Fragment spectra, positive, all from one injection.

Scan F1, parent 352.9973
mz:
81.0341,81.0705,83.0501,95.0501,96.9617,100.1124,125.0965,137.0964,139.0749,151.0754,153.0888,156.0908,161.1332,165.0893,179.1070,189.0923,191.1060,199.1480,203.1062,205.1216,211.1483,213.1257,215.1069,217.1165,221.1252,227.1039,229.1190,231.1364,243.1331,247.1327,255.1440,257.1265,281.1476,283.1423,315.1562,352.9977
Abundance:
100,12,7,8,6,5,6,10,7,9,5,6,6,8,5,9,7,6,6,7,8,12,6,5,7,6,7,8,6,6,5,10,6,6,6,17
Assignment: Small ions: 100.1124 C6H14N+, 95.0501 C6H7O+, 83.0501 C5H7O+, 81.0705 C6H9+, 81.0341 C5H5O+.

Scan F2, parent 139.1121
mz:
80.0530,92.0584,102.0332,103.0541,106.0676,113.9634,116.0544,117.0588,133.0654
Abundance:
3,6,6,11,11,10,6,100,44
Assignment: Tentative composition C9H15O+. Much of the strong signal is not assigned to this ion.

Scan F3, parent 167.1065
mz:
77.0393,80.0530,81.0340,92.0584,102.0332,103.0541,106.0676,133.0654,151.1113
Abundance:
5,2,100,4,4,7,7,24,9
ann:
C6H5+ loss of C4H10O2,-,C5H5O+ loss of C5H10O,-,-,C8H7+ loss of C2H8O2,-,C9H9O+ loss of CH6O,-
Assignment: Tentative composition C10H15O2+.

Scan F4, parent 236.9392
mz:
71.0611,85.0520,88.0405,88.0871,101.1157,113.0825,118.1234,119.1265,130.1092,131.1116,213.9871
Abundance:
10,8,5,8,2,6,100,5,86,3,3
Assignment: No confident match or formula.

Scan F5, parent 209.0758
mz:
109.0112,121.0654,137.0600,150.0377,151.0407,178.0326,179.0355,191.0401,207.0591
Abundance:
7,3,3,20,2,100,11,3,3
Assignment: Ranked ion formulas (unconfirmed): C10H13N2OS+, score 0.48. Neutral losses: CH5N to 178.0326.

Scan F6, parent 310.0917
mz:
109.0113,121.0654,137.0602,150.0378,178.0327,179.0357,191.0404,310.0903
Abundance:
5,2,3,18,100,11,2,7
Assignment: Ranked ion formulas (unconfirmed): C18H16NO2S+, score 0.11.

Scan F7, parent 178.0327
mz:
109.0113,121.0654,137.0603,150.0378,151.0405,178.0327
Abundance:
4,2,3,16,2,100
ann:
C6H5S+ loss of C3H3NO,-,-,C8H8NS+ loss of CO,-,C9H8NOS+ (precursor)
Assignment: C9H8NOS+; most likely C9H7NOS as [M+H]+. No structure assigned.
Ranked candidates for C9H7NOS [M+H]+: 5H-1,2-benzothiazine-4-carbaldehyde, O=CC1=C2CC=CC=C2SN=C1: 28% | not listed: 72%

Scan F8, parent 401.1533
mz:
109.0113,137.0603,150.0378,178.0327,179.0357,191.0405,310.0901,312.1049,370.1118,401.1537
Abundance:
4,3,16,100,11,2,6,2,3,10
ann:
C6H5S+,-,C8H8NS+,C9H8NOS+,-,-,C18H16NO2S+ loss of C3H9NO2,-,-,C21H25N2O4S+ (precursor)
Assignment: [M+H]+ of C21H24N2O4S, probably N-Desmethyl Diltiazem, CNCCN1C(=O)C(OC(C)=O)C(c2ccc(OC)cc2)Sc2ccccc21. Likely class: Benzothiazepines.
Ranked candidates for C21H24N2O4S [M+H]+: N-Desmethyl Diltiazem, CNCCN1C(=O)C(OC(C)=O)C(c2ccc(OC)cc2)Sc2ccccc21: 75% | not listed: 25%

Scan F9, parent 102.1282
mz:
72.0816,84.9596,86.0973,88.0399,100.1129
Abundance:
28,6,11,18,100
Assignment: C6H16N+; most likely C6H15N as [M+H]+. No structure assigned.

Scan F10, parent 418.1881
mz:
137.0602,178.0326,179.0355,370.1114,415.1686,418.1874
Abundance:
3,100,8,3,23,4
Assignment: Ranked ion formulas (unconfirmed): C19H32NO7S+, score 0.11.

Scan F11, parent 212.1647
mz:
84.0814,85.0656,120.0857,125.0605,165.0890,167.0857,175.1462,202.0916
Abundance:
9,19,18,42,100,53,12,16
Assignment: Tentative composition C12H22NO2+. Much of the strong signal is not assigned to this ion.

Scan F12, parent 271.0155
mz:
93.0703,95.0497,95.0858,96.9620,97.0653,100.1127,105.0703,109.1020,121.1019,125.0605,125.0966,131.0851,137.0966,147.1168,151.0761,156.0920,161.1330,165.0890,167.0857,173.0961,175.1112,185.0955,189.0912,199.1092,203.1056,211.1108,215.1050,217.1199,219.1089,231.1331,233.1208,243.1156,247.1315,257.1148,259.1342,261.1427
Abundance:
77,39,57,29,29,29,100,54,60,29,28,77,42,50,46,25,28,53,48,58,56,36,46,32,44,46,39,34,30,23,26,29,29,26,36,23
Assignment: Unknown.

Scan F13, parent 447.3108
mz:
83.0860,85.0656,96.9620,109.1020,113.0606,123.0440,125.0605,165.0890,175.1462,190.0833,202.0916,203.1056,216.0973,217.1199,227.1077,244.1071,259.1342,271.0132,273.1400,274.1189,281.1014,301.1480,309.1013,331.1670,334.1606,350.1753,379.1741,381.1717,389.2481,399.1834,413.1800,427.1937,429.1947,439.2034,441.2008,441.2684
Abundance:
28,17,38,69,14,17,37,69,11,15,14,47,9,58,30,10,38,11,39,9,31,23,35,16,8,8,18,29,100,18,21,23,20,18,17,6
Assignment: Tentative composition C27H43O5+. Much of the strong signal is not assigned to this ion.

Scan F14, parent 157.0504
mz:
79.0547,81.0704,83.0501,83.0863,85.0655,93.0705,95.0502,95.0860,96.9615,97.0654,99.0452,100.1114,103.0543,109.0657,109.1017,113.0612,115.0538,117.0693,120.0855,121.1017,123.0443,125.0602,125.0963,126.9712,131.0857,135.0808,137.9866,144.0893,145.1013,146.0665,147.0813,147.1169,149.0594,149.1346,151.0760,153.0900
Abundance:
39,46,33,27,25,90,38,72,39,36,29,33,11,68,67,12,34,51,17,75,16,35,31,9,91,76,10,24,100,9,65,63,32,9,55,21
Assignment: Neutral losses: CO2 to 113.0612, C2H2O3 to 83.0501. Small ions: 115.0538 C9H7+, 109.0657 C7H9O+, 103.0543 C8H7+, 99.0452 C5H7O2+, 97.0654 C6H9O+, 95.0502 C6H7O+, 85.0655 C5H9O+, 83.0501 C5H7O+, 81.0704 C6H9+, 79.0547 C6H7+.

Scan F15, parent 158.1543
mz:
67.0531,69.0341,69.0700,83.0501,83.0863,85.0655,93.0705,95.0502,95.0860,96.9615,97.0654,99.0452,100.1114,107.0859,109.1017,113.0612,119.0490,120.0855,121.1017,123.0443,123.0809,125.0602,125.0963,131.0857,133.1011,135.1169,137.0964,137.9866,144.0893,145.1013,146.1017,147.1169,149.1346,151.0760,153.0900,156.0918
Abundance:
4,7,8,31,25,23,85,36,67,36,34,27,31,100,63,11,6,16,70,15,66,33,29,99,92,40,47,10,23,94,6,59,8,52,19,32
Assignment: Tentative composition C9H20NO+. Much of the strong signal is not assigned to this ion.

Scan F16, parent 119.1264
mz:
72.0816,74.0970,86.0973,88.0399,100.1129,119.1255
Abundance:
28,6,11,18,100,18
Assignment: Unassigned.
